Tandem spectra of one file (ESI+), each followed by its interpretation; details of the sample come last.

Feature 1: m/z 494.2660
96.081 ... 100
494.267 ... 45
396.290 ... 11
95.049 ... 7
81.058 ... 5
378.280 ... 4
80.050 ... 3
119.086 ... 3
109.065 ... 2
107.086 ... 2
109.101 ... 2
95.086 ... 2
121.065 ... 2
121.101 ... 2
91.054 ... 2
Losses from the precursor: H3PO4 to 396.290. Formula candidates: C26H41NO6P+ (95% of fragment height). Top candidate: [M+H]+ of C26H40NO6P. Assuming C26H41NO6P+: main product ions: 396.290 C26H38NO2+, 96.081 C6H10N+, 95.049 C6H7O+. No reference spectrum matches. Eluted at 7.7 min.

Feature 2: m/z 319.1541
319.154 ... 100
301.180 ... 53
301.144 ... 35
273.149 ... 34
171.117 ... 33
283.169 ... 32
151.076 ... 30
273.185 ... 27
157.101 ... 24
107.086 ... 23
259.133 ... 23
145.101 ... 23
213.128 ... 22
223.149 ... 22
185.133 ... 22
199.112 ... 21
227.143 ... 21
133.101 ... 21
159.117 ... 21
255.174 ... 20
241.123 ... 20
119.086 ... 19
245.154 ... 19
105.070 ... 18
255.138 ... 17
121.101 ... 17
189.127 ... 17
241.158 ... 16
Composition C18H23O5+; not identified further. Estimated probability 1.00. Eluted at 7.9 min.
Peak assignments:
  105.070: C8H9+
  107.086: C8H11+
  119.086: C9H11+
  121.101: C9H13+ (C9H10O5 lost)
  133.101: C10H13+ (C8H10O5 lost)
  145.101: C11H13+ (C7H10O5 lost)
  151.076: C9H11O2+ (C9H12O3 lost)
  157.101: C12H13+ (C6H10O5 lost)
  159.117: C12H15+ (C6H8O5 lost)
  171.117: C13H15+ (C5H8O5 lost)
  185.133: C14H17+ (C4H6O5 lost)
  189.127: C13H17O+ (C5H6O4 lost)
  199.112: C14H15O+ (C4H8O4 lost)
  213.128: C15H17O+ (C3H6O4 lost)
  223.149: C17H19+ (CH4O5 lost)
  227.143: C16H19O+ (C2H4O4 lost)
  241.123: C16H17O2+ (C2H6O3 lost)
  241.158: C17H21O+ (CH2O4 lost)
  245.154: C16H21O2+ (C2H2O3 lost)
  255.138: C17H19O2+ (CH2O2 + H2O lost)
  259.133: C16H19O3+ (C2H4O2 lost)
  273.149: C17H21O3+ (CH2O2 lost)
  301.144: C18H21O4+ (H2O lost)
  319.154: C18H23O5+ precursor

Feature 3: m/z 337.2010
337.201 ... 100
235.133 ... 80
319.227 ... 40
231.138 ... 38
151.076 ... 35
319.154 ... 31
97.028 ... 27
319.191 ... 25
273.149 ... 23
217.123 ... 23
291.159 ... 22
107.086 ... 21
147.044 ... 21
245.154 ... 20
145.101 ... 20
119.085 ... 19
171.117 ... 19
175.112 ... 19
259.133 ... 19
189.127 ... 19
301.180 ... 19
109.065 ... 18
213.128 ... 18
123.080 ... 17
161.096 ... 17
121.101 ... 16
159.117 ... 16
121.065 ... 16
Composition C19H29O5+; not identified further. This scan alone may not settle the call. Estimated probability 0.98. Eluted at 7.5 min.
Peak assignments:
  97.028: C5H5O2+
  107.086: C8H11+
  109.065: C7H9O+
  119.085: C9H11+
  121.065: C8H9O+
  121.101: C9H13+
  123.080: C8H11O+
  145.101: C11H13+ (C8H16O5 lost)
  147.044: C9H7O2+ (C10H22O3 lost)
  151.076: C9H11O2+ (C10H18O3 lost)
  159.117: C12H15+ (C7H14O5 lost)
  161.096: C11H13O+ (C8H16O4 lost)
  171.117: C13H15+ (C6H14O5 lost)
  175.112: C12H15O+ (C7H14O4 lost)
  189.127: C13H17O+ (C6H12O4 lost)
  217.123: C14H17O2+ (C5H12O3 lost)
  231.138: C15H19O2+ (C4H10O3 lost)
  235.133: C14H19O3+ (C5H10O2 lost)
  245.154: C16H21O2+ (C3H8O3 lost)
  259.133: C16H19O3+ (C3H10O2 lost)
  273.149: C17H21O3+ (C2H8O2 lost)
  291.159: C17H23O4+ (C2H6O lost)
  301.180: C19H25O3+ (2 H2O lost)
  319.191: C19H27O4+ (H2O lost)
  337.201: C19H29O5+ precursor

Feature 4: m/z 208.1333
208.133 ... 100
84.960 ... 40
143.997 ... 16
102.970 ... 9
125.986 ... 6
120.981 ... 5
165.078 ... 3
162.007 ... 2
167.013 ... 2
Best ion formula, uncertain: C12H18NO2+. Another ion of the same compound would help confirm this. Eluted at 8.1 min.

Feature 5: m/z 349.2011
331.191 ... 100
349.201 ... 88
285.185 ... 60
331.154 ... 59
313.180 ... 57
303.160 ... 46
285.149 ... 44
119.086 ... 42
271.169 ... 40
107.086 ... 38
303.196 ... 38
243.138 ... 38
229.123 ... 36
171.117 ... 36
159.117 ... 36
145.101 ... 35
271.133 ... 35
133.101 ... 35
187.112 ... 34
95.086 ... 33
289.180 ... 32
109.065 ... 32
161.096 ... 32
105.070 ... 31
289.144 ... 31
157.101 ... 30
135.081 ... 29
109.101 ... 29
C20H29O5+; most likely C20H28O5 as [M+H]+. No structure assigned. Estimated probability 0.88. Eluted at 7.7 min.
Peak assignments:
  95.086: C7H11+
  105.070: C8H9+
  107.086: C8H11+
  109.065: C7H9O+
  109.101: C8H13+
  119.086: C9H11+
  133.101: C10H13+
  135.081: C9H11O+
  145.101: C11H13+
  157.101: C12H13+ (C8H16O5 lost)
  159.117: C12H15+ (C8H14O5 lost)
  161.096: C11H13O+ (C9H16O4 lost)
  171.117: C13H15+ (C7H14O5 lost)
  187.112: C13H15O+ (C7H14O4 lost)
  229.123: C15H17O2+ (C5H12O3 lost)
  243.138: C16H19O2+ (C4H10O3 lost)
  271.133: C17H19O3+ (C3H10O2 lost)
  271.169: C18H23O2+ (C2H6O3 lost)
  285.149: C18H21O3+ (C2H8O2 lost)
  285.185: C19H25O2+ (CH2O2 + H2O lost)
  289.144: C17H21O4+ (C3H8O lost)
  289.180: C18H25O3+ (C2H4O2 lost)
  303.160: C18H23O4+ (C2H6O lost)
  303.196: C19H27O3+ (CH2O2 lost)
  313.180: C20H25O3+ (2 H2O lost)
  331.191: C20H27O4+ (H2O lost)
  349.201: C20H29O5+ precursor

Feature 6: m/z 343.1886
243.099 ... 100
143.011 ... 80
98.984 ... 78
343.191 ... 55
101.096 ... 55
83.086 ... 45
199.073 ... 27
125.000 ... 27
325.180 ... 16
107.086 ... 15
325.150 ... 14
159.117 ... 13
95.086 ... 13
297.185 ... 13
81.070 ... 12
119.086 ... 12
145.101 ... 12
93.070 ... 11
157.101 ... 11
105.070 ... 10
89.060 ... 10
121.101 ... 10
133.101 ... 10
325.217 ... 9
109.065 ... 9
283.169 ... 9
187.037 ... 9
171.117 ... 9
Fragments with one fitting formula: 171.117 C13H15+, 159.117 C12H15+, 157.101 C12H13+, 145.101 C11H13+, 133.101 C10H13+, 121.101 C9H13+, 119.086 C9H11+, 109.065 C7H9O+, 107.086 C8H11+, 105.070 C8H9+, 101.096 C6H13O+, 95.086 C7H11+, 93.070 C7H9+, 89.060 C4H9O2+, 83.086 C6H11+, 81.070 C6H9+. Formula candidates: C14H32O7P+ (88% of fragment height). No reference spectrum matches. Eluted at 8.2 min.

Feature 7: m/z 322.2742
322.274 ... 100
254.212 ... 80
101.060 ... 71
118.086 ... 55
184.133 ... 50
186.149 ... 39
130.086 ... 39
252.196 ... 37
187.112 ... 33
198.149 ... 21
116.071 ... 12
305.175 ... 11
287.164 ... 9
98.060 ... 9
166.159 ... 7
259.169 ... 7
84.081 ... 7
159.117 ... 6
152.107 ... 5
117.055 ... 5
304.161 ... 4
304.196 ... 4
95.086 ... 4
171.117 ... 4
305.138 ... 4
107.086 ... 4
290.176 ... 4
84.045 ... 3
C20H36NO2+; most likely C20H35NO2 as [M+H]+. No structure assigned. Estimated probability 0.88. Eluted at 8.2 min.
Peak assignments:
  84.045: C4H6NO+
  84.081: C5H10N+
  95.086: C7H11+
  98.060: C5H8NO+
  101.060: C5H9O2+
  107.086: C8H11+
  116.071: C5H10NO2+
  118.086: C5H12NO2+
  130.086: C6H12NO2+ (C14H24 lost)
  152.107: C9H14NO+ (C11H22O lost)
  159.117: C12H15+ (C8H21NO2 lost)
  166.159: C11H20N+ (C9H16O2 lost)
  171.117: C13H15+ (C7H21NO2 lost)
  184.133: C10H18NO2+ (C10H18 lost)
  186.149: C10H20NO2+ (C10H16 lost)
  198.149: C11H20NO2+ (C9H16 lost)
  252.196: C15H26NO2+ (C5H10 lost)
  254.212: C15H28NO2+ (C5H8 lost)
  322.274: C20H36NO2+ precursor

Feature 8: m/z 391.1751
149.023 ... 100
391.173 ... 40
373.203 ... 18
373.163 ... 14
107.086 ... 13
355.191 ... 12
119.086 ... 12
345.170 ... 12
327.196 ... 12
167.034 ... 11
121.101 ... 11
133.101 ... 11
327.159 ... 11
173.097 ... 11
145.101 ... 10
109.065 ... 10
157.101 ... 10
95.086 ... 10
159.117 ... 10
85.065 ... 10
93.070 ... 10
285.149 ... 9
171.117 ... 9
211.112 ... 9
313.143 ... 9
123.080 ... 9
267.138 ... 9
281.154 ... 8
[M+H]+ of C21H26O7; best candidate, uncertain: Salvinorin B, COC(=O)C1CC(O)C(=O)C2C1(C)CCC1C(=O)OC(c3ccoc3)CC12C. Estimated probability 0.66. Eluted at 7.3 min.
Candidates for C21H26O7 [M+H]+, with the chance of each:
  Salvinorin B, COC(=O)C1CC(O)C(=O)C2C1(C)CCC1C(=O)OC(c3ccoc3)CC12C 0.66
  CC(=O)OC1C2OC(=O)C3c4ccoc4CC(C32)C2C(O)CCC(C)(C)C12O 0.04
  other 0.30
Peak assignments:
  85.065: C5H9O+
  93.070: C7H9+
  95.086: C7H11+
  107.086: C8H11+
  109.065: C7H9O+
  119.086: C9H11+
  121.101: C9H13+
  123.080: C8H11O+
  133.101: C10H13+
  145.101: C11H13+
  149.023: C8H5O3+
  157.101: C12H13+
  159.117: C12H15+
  167.034: C8H7O4+
  171.117: C13H15+
  173.097: C12H13O+
  211.112: C15H15O+ (C6H12O6 lost)
  267.138: C18H19O2+ (C3H8O5 lost)
  281.154: C19H21O2+ (C2H6O5 lost)
  285.149: C18H21O3+ (C3H6O4 lost)
  313.143: C19H21O4+ (C2H6O3 lost)
  327.159: C20H23O4+ (CH2O2 + H2O lost)
  345.170: C20H25O5+ (CH2O2 lost)
  391.173: C21H27O7+ precursor

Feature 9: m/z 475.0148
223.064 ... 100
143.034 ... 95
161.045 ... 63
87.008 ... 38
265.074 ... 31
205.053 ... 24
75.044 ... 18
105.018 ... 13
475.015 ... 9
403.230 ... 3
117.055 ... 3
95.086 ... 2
Reads as metal adduct ion. Estimated probability 0.73. Eluted at 7.6 min.

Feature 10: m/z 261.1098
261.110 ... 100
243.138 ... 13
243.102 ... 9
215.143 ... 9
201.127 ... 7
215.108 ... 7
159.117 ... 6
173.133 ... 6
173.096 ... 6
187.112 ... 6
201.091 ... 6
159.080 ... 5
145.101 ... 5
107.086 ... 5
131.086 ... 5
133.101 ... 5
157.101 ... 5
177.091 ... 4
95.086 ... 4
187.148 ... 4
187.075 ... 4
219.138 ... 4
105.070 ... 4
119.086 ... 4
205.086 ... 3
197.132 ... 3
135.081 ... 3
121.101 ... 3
C13H18NaO4+; most likely C13H18O4 as [M+Na]+. No structure assigned. Estimated probability 0.89. Eluted at 7.5 min.
Peak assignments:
  95.086: C7H11+ (C6H7NaO4 lost)
  105.070: C8H9+ (C5H9NaO4 lost)
  107.086: C8H11+ (C5H7NaO4 lost)
  119.086: C9H11+ (C4H7NaO4 lost)
  121.101: C9H13+ (C4H5NaO4 lost)
  131.086: C10H11+ (C3H7NaO4 lost)
  133.101: C10H13+ (C3H5NaO4 lost)
  135.081: C9H11O+ (C4H7NaO3 lost)
  145.101: C11H13+ (C2H5NaO4 lost)
  157.101: C12H13+ (CH5NaO4 lost)
  159.080: C11H11O+ (C2H7NaO3 lost)
  159.117: C12H15+ (CH3NaO4 lost)
  173.096: C12H13O+ (CH5NaO3 lost)
  177.091: C11H13O2+ (C2H5NaO2 lost)
  187.075: C12H11O2+ (CH7NaO2 lost)
  187.112: C13H15O+ (H3NaO3 lost)
  201.091: C13H13O2+ (H5NaO2 lost)
  205.086: C12H13O3+ (CH5NaO lost)
  261.110: C13H18NaO4+ precursor

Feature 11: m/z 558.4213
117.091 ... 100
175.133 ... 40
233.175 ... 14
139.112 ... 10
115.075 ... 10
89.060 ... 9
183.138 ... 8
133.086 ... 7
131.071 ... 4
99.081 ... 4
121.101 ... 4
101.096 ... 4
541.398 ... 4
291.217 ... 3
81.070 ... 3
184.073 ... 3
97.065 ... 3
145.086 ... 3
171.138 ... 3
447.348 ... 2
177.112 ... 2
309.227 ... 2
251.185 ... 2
[M+NH4]+ of C27H56O10; best candidate, uncertain: PPG (9), CC(O)COC(C)COC(C)COC(C)COC(C)COC(C)COC(C)COC(C)COC(C)CO. Likely class: Organooxygen compounds. Estimated probability 0.65. Eluted at 8.4 min.
Candidates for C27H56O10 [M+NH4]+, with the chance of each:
  PPG (9), CC(O)COC(C)COC(C)COC(C)COC(C)COC(C)COC(C)COC(C)COC(C)CO 0.65
  other 0.35
Peak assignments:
  89.060: C4H9O2+
  99.081: C6H11O+
  115.075: C6H11O2+
  117.091: C6H13O2+
  121.101: C9H13+
  131.071: C6H11O3+
  133.086: C6H13O3+
  139.112: C9H15O+
  175.133: C9H19O3+
  183.138: C11H19O2+
  233.175: C12H25O4+

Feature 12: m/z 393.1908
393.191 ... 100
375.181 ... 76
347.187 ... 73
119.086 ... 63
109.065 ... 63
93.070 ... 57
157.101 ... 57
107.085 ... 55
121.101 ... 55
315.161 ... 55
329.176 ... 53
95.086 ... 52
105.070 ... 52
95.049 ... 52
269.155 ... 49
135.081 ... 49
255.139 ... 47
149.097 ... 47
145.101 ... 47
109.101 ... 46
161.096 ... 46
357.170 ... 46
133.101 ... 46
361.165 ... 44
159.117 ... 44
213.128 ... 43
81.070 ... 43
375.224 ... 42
C21H29O7+; most likely C21H28O7 as [M+H]+. No structure assigned. Likely class: Prenol lipids. Estimated probability 0.85. Eluted at 7.9 min.
Peak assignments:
  81.070: C6H9+
  93.070: C7H9+
  95.049: C6H7O+
  95.086: C7H11+
  105.070: C8H9+
  107.085: C8H11+
  109.065: C7H9O+
  109.101: C8H13+
  119.086: C9H11+
  121.101: C9H13+
  133.101: C10H13+
  135.081: C9H11O+
  145.101: C11H13+
  149.097: C10H13O+
  157.101: C12H13+
  159.117: C12H15+
  161.096: C11H13O+
  213.128: C15H17O+ (C6H12O6 lost)
  255.139: C17H19O2+ (C4H10O5 lost)
  269.155: C18H21O2+ (C3H8O5 lost)
  357.170: C21H25O5+ (2 H2O lost)
  361.165: C20H25O6+ (CH4O lost)
  375.181: C21H27O6+ (H2O lost)
  393.191: C21H29O7+ precursor

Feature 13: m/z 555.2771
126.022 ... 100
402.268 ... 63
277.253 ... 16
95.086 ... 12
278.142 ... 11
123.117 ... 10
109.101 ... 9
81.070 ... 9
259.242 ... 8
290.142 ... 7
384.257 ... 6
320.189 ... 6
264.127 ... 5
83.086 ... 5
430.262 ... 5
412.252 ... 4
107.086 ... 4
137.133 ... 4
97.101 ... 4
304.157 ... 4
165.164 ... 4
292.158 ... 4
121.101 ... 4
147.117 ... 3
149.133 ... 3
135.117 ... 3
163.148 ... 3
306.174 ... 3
C24H47N2O8S2+; most likely C24H46N2O8S2 as [M+H]+. No structure assigned. Estimated probability 0.76. Eluted at 7.2 min.
Peak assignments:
  81.070: C6H9+
  83.086: C6H11+
  95.086: C7H11+
  97.101: C7H13+
  107.086: C8H11+
  109.101: C8H13+
  123.117: C9H15+
  126.022: C2H8NO3S+
  137.133: C10H17+
  259.242: C19H31+
  264.127: C11H22NO4S+
  277.253: C19H33O+
  278.142: C12H24NO4S+
  290.142: C13H24NO4S+
  320.189: C15H30NO4S+
  384.257: C21H38NO3S+ (C3H9NO5S lost)
  402.268: C21H40NO4S+ (C3H7NO4S lost)
  412.252: C22H38NO4S+ (C2H9NO4S lost)
  430.262: C22H40NO5S+ (C2H7NO3S lost)

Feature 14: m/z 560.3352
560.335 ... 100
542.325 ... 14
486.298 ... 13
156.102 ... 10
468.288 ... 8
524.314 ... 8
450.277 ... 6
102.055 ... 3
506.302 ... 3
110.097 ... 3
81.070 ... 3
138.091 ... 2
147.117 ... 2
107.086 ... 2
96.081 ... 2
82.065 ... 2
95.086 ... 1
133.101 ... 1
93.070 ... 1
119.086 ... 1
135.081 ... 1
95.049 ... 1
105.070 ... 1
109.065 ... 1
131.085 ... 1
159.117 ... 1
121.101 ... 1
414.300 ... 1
Losses from the precursor: H2O to 542.325, 2 H2O to 524.314. Formula candidates: C28H51NO8P+ (100% of fragment height). Top candidate: [M+H]+ of C28H50NO8P. Assuming C28H51NO8P+: fragments: 542.325 C28H49NO7P+, 524.314 C28H47NO6P+, 486.298 C25H45NO6P+, 468.288 C25H43NO5P+, 450.277 C25H41NO4P+, 414.300 C26H40NO3+, 159.117 C12H15+, 156.102 C8H14NO2+, 147.117 C11H15+, 138.091 C8H12NO+, 135.081 C9H11O+, 133.101 C10H13+, 131.085 C10H11+, 121.101 C9H13+, 119.086 C9H11+, 110.097 C7H12N+, 109.065 C7H9O+, 107.086 C8H11+, 105.070 C8H9+, 102.055 C4H8NO2+, 96.081 C6H10N+, 95.086 C7H11+, 95.049 C6H7O+, 93.070 C7H9+, 82.065 C5H8N+, 81.070 C6H9+. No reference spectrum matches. Eluted at 7.9 min.

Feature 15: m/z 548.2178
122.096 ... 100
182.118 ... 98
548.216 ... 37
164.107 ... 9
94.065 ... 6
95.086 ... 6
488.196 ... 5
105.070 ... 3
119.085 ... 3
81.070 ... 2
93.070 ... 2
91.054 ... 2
Fragments with one fitting formula: 164.107 C10H14NO+, 122.096 C8H12N+, 95.086 C7H11+, 94.065 C6H8N+. Formula candidates: C24H40NO9P2+ (100% of fragment height); C33H30N3O5+ (100% of fragment height); C20H38NO16+ (96% of fragment height). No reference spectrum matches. Eluted at 8.0 min.

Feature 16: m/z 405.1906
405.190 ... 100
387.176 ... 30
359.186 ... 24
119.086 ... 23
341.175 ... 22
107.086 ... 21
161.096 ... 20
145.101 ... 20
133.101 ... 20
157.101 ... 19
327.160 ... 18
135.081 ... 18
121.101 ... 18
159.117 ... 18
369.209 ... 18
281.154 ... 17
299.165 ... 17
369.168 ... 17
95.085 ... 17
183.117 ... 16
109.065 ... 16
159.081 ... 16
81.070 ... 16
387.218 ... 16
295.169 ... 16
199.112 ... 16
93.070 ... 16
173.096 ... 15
C22H29O7+; most likely C22H28O7 as [M+H]+. No structure assigned. Estimated probability 0.89. Eluted at 7.3 min.
Peak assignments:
  81.070: C6H9+
  93.070: C7H9+
  95.085: C7H11+
  107.086: C8H11+
  109.065: C7H9O+
  119.086: C9H11+
  121.101: C9H13+
  133.101: C10H13+
  135.081: C9H11O+
  145.101: C11H13+
  157.101: C12H13+
  159.081: C11H11O+
  159.117: C12H15+
  161.096: C11H13O+
  173.096: C12H13O+
  183.117: C14H15+
  199.112: C14H15O+
  281.154: C19H21O2+ (C3H8O5 lost)
  295.169: C20H23O2+ (C2H6O5 lost)
  299.165: C19H23O3+ (C3H6O4 lost)
  327.160: C20H23O4+ (C2H6O3 lost)
  341.175: C21H25O4+ (CH2O2 + H2O lost)
  359.186: C21H27O5+ (CH2O2 lost)
  405.190: C22H29O7+ precursor

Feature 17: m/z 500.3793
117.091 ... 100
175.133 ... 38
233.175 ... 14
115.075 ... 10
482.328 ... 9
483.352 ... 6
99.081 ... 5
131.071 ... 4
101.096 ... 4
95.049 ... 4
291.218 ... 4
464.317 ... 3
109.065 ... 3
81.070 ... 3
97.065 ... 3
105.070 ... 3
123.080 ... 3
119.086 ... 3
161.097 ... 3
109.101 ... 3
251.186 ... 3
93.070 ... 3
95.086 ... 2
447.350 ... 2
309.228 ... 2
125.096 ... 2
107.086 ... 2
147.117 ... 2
[M+NH4]+ of C24H50O9, probably PPG (8), CC(O)COC(C)COC(C)COC(C)COC(C)COC(C)COC(C)COC(C)CO. Likely class: Organooxygen compounds. Estimated probability 0.74. Eluted at 7.7 min.
Candidates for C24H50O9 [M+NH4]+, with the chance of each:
  PPG (8), CC(O)COC(C)COC(C)COC(C)COC(C)COC(C)COC(C)COC(C)CO 0.74
  OCCCOCCCOCCCOCCCOCCCOCCCOCCCOCCCO 0.05
  CC(O)COC(C)COC(C)COC(C)COCC(C)OCC(C)OCC(C)OCC(C)O 0.04
  other 0.17
Peak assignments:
  99.081: C6H11O+
  115.075: C6H11O2+
  117.091: C6H13O2+
  131.071: C6H11O3+
  175.133: C9H19O3+
  233.175: C12H25O4+
  483.352: C24H51O9+ (NH3 lost)

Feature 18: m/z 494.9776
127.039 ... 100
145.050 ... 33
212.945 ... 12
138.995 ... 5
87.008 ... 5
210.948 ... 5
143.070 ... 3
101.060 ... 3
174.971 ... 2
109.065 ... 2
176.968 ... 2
Fragments with one fitting formula: 145.050 C6H9O4+, 127.039 C6H7O3+, 87.008 C3H3O3+. Formula: undetermined. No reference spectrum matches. Eluted at 7.6 min.

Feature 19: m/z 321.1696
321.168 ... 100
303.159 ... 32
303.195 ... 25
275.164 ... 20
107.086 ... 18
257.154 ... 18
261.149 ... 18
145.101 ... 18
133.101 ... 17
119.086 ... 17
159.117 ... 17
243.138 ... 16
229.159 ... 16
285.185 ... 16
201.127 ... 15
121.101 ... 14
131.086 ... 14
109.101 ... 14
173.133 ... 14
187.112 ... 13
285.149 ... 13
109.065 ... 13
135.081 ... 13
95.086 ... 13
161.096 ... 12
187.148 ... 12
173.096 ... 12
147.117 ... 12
C18H25O5+; most likely C18H24O5 as [M+H]+. No structure assigned. Estimated probability 0.90. Eluted at 8.4 min.
Peak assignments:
  95.086: C7H11+
  107.086: C8H11+
  109.065: C7H9O+
  109.101: C8H13+
  119.086: C9H11+
  121.101: C9H13+
  131.086: C10H11+ (C8H14O5 lost)
  133.101: C10H13+ (C8H12O5 lost)
  135.081: C9H11O+ (C9H14O4 lost)
  145.101: C11H13+ (C7H12O5 lost)
  147.117: C11H15+ (C7H10O5 lost)
  159.117: C12H15+ (C6H10O5 lost)
  161.096: C11H13O+ (C7H12O4 lost)
  173.096: C12H13O+ (C6H12O4 lost)
  173.133: C13H17+ (C5H8O5 lost)
  187.112: C13H15O+ (C5H10O4 lost)
  187.148: C14H19+ (C4H6O5 lost)
  201.127: C14H17O+ (C4H8O4 lost)
  229.159: C16H21O+ (C2H4O4 lost)
  243.138: C16H19O2+ (C2H6O3 lost)
  257.154: C17H21O2+ (CH2O2 + H2O lost)
  261.149: C16H21O3+ (C2H4O2 lost)
  275.164: C17H23O3+ (CH2O2 lost)
  285.149: C18H21O3+ (2 H2O lost)
  303.159: C18H23O4+ (H2O lost)
  321.168: C18H25O5+ precursor

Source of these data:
Source given for the study: environmental samples
Acquired on: Q Exactive
Material: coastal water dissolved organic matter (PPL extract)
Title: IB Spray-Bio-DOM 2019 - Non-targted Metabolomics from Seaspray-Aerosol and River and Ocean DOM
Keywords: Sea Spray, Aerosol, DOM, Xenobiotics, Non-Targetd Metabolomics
